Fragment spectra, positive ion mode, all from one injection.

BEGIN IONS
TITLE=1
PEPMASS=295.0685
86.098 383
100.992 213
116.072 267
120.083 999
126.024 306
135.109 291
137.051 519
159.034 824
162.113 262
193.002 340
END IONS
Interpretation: Low-mass fragments fit 116.072 C5H10NO2+, 86.098 C5H12N+. Commonly read as 86.098 (leucine or isoleucine immonium), though other structures fit. RT 0.5 min.

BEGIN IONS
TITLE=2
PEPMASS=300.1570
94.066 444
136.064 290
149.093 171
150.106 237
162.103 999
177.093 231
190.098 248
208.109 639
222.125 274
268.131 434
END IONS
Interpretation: Losses from the precursor: CH4O to 268.131. Low-mass fragments fit 94.066 C6H8N+. RT 2.4 min.

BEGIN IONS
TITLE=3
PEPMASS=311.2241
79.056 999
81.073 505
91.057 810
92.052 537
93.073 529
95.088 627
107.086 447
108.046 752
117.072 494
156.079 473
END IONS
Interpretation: Best ion formula, uncertain: C18H31O4+. This scan alone may not settle the call. Some main peaks are unassigned, so the spectrum may be mixed. RT 3.0 min.

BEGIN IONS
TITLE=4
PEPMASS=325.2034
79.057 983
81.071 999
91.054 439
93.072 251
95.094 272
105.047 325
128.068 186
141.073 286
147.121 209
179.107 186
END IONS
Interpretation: Composition C18H29O5+; not identified further. This scan alone may not settle the call. Some main peaks are unassigned, so the spectrum may be mixed. RT 3.0 min.

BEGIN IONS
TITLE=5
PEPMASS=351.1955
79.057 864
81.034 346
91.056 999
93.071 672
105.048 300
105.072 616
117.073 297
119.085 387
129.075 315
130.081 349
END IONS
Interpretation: Best ion formula, uncertain: C18H32KO4+. This ion alone may not settle the call. Some main peaks are unassigned, so the spectrum may be mixed. RT 3.4 min.

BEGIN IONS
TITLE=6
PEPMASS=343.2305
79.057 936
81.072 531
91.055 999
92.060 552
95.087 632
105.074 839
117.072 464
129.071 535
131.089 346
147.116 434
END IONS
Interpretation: Best ion formula, uncertain: C22H31O3+. This scan alone may not settle the call. Some main peaks are unassigned, so the spectrum may be mixed. RT 3.5 min.

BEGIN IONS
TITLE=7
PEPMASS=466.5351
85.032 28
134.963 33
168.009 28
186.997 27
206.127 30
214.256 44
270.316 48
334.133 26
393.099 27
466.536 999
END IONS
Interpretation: Best ion formula, uncertain: C32H68N+. RT 4.6 min.

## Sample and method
Organism or sample type: Mus musculus
Instrument: maXis
Preparation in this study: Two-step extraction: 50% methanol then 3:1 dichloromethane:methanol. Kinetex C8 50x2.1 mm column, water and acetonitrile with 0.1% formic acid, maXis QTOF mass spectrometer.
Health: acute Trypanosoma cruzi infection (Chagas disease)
Material: heart tissue
Project: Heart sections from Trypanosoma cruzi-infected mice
